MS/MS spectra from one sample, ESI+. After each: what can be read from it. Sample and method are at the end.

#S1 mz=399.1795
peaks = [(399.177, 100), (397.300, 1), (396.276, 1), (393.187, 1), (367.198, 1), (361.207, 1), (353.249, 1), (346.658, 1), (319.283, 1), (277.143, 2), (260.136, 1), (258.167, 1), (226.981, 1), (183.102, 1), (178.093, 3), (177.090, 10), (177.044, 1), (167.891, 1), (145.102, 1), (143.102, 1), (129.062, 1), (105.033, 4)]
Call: Ion C21H28NaO6+, likely [M+Na]+ of C21H28O6; structure open. This ion alone may not settle the call. Eluted at 379 s.
Assigned peaks: 399.177: C21H28NaO6+ (precursor); 183.102: C10H15O3+; 145.102: C11H13+; 105.033: C7H5O+

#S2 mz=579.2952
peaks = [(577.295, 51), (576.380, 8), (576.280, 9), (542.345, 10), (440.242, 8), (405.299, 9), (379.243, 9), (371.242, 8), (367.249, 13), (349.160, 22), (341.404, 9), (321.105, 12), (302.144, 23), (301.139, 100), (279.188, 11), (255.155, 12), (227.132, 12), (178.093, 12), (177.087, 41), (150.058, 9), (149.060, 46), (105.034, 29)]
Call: Best ion formula, uncertain: C32H44NaO8+. This scan alone may not settle the call. Eluted at 379 s.
Assigned peaks: 367.249: C21H35O5+; 321.105: C18H18NaO4+; 279.188: C15H28NaO3+; 149.060: C9H9O2+; 105.034: C7H5O+

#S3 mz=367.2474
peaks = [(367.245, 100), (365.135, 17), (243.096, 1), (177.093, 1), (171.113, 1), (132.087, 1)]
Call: Composition C19H36NaO5+; not identified further. This ion alone may not settle the call. Eluted at 380 s.

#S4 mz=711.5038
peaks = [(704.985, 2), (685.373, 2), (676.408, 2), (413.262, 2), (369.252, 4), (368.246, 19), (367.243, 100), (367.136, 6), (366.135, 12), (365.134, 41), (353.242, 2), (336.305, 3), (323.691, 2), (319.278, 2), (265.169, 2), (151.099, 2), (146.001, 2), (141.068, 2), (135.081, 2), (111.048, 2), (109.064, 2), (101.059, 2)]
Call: Best ion formula, uncertain: C38H72NaO10+. This ion alone may not settle the call. Eluted at 380 s.

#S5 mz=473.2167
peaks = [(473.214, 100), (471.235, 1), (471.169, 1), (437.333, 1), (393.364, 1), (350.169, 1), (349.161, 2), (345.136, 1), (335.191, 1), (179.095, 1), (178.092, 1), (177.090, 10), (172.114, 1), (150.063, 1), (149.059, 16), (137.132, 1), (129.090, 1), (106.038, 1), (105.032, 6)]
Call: Ion C24H34NaO8+, likely [M+Na]+ of C24H34O8; structure open. This ion alone may not settle the call. Eluted at 382 s.
Assigned peaks: 473.214: C24H34NaO8+ (precursor); 149.059: C9H9O2+; 129.090: C7H13O2+

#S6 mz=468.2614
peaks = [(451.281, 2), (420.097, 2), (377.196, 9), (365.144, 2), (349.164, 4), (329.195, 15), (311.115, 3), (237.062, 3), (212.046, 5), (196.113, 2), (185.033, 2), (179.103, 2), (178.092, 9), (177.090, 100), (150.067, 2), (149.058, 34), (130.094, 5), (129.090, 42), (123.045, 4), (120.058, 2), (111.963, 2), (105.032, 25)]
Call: Ion C24H38NO8+, likely [M+NH4]+ of C24H34O8; structure open. Eluted at 382 s.
Assigned peaks: 377.196: C21H29O6+; 349.164: C19H25O6+; 329.195: C17H29O6+; 149.058: C9H9O2+; 129.090: C7H13O2+; 123.045: C7H7O2+; 105.032: C7H5O+

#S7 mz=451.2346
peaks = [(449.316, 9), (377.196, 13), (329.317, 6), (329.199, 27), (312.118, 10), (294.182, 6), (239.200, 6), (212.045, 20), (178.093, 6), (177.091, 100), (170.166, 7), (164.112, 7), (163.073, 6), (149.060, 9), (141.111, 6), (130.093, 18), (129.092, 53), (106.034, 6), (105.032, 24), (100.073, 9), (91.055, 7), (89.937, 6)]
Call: Best ion formula, uncertain: C24H35O8+. This ion alone may not settle the call. Eluted at 382 s.
Assigned peaks: 377.196: C21H29O6+; 239.200: C15H27O2+; 163.073: C10H11O2+; 149.060: C9H9O2+; 129.092: C7H13O2+; 105.032: C7H5O+; 91.055: C7H7+

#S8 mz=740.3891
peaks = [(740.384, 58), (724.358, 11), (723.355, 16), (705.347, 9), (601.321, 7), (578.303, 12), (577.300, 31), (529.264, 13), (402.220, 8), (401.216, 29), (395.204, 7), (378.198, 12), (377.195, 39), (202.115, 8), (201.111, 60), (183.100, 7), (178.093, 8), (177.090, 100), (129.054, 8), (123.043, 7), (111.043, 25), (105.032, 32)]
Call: Ion C37H58NO14+, likely [M+NH4]+ of C37H54O14; structure open. Eluted at 383 s.
Assigned peaks: 740.384: C37H58NO14+ (precursor); 724.358: C36H54NO14+; 723.355: C37H55O14+; 705.347: C37H53O13+; 601.321: C30H49O12+; 577.300: C31H45O10+; 529.264: C26H41O11+; 401.216: C20H33O8+; 395.204: C21H31O7+; 377.195: C21H29O6+; 201.111: C10H17O4+; 183.100: C10H15O3+; 129.054: C6H9O3+; 123.043: C7H7O2+; 111.043: C6H7O2+; 105.032: C7H5O+

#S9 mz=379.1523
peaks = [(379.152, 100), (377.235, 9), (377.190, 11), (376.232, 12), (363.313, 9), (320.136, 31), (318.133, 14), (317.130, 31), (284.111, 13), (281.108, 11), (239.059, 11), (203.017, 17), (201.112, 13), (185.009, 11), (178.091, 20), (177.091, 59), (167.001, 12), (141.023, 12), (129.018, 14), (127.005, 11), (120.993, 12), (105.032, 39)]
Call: Composition C21H24NaO5+; not identified further. This ion alone may not settle the call. Eluted at 384 s.

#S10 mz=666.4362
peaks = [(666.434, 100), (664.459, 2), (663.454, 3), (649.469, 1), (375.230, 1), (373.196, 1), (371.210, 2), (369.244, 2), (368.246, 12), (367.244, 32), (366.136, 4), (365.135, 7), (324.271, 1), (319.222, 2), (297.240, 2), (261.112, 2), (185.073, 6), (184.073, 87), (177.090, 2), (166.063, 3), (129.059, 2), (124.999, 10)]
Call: Best ion formula, uncertain: C33H65NO10P+. Eluted at 385 s.
Assigned peaks: 666.434: C33H65NO10P+ (precursor); 367.244: C21H35O5+; 124.999: C2H6O4P+

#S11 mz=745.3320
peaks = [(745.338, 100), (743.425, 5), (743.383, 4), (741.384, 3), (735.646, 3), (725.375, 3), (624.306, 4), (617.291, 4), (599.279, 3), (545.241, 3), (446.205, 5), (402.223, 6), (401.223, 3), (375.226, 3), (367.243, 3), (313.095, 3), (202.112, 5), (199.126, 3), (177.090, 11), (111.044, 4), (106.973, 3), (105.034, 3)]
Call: Best ion formula, uncertain: C37H54NaO14+. This ion alone may not settle the call. Eluted at 386 s.
Assigned peaks: 745.338: C37H54NaO14+ (precursor); 599.279: C31H44NaO10+; 545.241: C29H37O10+; 111.044: C6H7O2+; 106.973: C3NaO3+; 105.034: C7H5O+

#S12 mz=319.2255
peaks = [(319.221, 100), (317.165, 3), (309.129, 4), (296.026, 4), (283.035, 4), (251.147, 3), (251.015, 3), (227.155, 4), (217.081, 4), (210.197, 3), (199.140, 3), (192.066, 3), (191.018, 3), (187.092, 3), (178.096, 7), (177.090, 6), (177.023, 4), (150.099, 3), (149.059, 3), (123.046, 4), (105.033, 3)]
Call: Best ion formula, uncertain: C18H32NaO3+. This ion alone may not settle the call. Eluted at 386 s.

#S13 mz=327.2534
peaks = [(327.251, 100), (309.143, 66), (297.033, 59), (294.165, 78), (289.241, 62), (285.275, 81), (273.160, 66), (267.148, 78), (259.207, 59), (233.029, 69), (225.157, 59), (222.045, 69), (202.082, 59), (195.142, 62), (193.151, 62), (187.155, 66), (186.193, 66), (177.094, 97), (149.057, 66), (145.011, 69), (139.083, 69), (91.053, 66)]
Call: Best ion formula, uncertain: C19H35O4+. This ion alone may not settle the call. Eluted at 387 s.

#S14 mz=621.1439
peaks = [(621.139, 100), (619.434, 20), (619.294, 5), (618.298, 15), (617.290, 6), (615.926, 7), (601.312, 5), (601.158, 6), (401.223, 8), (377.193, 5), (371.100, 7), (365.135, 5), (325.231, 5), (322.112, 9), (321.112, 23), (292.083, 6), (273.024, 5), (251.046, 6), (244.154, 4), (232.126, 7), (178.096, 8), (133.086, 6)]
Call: Composition C30H32NaO9P2+; not identified further. This ion alone may not settle the call. Eluted at 388 s.

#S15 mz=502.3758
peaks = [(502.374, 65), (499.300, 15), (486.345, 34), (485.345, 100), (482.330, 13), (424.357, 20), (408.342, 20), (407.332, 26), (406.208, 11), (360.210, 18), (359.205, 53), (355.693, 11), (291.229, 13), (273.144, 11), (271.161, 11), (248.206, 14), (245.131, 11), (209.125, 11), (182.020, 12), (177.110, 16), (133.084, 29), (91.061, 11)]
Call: Best ion formula, uncertain: C27H52NO7+. This scan alone may not settle the call. Eluted at 389 s.
Assigned peaks: 502.374: C27H52NO7+ (precursor); 486.345: C26H48NO7+; 485.345: C27H49O7+; 408.342: C25H46NO3+; 407.332: C22H47O6+; 359.205: C18H31O7+; 245.131: C19H17+

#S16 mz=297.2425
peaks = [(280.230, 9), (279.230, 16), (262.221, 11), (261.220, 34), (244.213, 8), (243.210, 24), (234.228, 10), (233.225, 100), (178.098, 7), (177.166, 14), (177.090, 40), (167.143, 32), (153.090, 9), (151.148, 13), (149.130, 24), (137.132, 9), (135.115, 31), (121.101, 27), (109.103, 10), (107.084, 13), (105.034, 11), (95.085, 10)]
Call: Ion C18H33O3+, likely [M+H]+ of C18H32O3; structure open. Eluted at 390 s.
Assigned peaks: 279.230: C18H31O2+; 261.220: C18H29O+; 243.210: C18H27+; 233.225: C17H29+; 167.143: C11H19O+; 153.090: C9H13O2+; 151.148: C11H19+; 149.130: C11H17+; 137.132: C10H17+; 135.115: C10H15+; 121.101: C9H13+; 107.084: C8H11+; 105.034: C7H5O+; 95.085: C7H11+

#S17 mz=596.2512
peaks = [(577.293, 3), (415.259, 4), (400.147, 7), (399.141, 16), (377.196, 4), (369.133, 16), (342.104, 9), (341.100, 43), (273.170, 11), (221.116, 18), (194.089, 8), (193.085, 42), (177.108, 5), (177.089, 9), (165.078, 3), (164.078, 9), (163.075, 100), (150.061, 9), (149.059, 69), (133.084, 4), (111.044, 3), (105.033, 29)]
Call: Ion C32H38NO10+, likely [M+NH4]+ of C32H34O10; structure open. Eluted at 391 s.
Assigned peaks: 399.141: C22H23O7+; 377.196: C21H29O6+; 369.133: C21H21O6+; 341.100: C19H17O6+; 273.170: C14H25O5+; 221.116: C13H17O3+; 193.085: C11H13O3+; 163.075: C10H11O2+; 149.059: C9H9O2+; 133.084: C6H13O3+; 105.033: C7H5O+

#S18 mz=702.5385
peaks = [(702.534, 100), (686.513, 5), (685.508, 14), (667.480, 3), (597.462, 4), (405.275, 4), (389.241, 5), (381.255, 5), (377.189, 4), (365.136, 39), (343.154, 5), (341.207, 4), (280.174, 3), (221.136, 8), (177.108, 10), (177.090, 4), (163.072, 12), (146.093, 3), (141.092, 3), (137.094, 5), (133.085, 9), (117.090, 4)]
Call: Best ion formula, uncertain: C35H76NO12+. This scan alone may not settle the call. Eluted at 393 s.

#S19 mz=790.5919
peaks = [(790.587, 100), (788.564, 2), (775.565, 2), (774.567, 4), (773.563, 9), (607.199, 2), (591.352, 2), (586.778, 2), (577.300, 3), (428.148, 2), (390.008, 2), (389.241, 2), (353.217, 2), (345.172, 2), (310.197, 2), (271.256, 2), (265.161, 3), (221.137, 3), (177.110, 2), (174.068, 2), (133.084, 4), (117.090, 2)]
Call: Best ion formula, uncertain: C39H84NO14+. This scan alone may not settle the call. Eluted at 394 s.
Assigned peaks: 790.587: C39H84NO14+ (precursor); 773.563: C39H81O14+; 591.352: C26H55O14+; 353.217: C16H33O8+; 345.172: C13H29O10+; 310.197: C17H28NO4+; 265.161: C12H25O6+; 221.137: C10H21O5+; 177.110: C8H17O4+; 133.084: C6H13O3+; 117.090: C6H13O2+

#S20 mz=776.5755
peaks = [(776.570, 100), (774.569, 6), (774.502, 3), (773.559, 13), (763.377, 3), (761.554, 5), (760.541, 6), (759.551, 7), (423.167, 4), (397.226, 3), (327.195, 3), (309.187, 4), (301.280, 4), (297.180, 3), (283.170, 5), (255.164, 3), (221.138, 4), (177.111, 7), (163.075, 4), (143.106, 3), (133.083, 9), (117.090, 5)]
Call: Best ion formula, uncertain: C38H82NO14+. This ion alone may not settle the call. Eluted at 394 s.

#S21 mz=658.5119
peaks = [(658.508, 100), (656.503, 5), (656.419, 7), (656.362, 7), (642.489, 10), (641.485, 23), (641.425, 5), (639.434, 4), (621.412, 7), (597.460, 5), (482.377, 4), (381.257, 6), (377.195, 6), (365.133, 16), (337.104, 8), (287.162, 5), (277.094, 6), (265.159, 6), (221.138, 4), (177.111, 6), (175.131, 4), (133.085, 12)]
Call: Composition C33H72NO11+; not identified further. This scan alone may not settle the call. Eluted at 394 s.

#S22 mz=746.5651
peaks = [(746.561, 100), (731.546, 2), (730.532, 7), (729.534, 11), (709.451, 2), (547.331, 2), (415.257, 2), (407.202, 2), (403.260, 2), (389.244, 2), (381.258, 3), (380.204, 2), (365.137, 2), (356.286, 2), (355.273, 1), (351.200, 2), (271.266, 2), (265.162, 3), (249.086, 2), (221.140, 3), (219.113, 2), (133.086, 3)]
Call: Best ion formula, uncertain: C37H80NO13+. Class: Organooxygen compounds. This scan alone may not settle the call. Eluted at 395 s.
Assigned peaks: 746.561: C37H80NO13+ (precursor); 730.532: C36H76NO13+; 729.534: C37H77O13+; 547.331: C24H51O13+; 403.260: C28H35O2+; 389.244: C27H33O2+; 380.204: C20H30NO6+; 351.200: C16H31O8+; 265.162: C12H25O6+; 133.086: C6H13O3+

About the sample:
Organism or sample type: Homo sapiens
Acquired on: maXis
Material: skin swab
Data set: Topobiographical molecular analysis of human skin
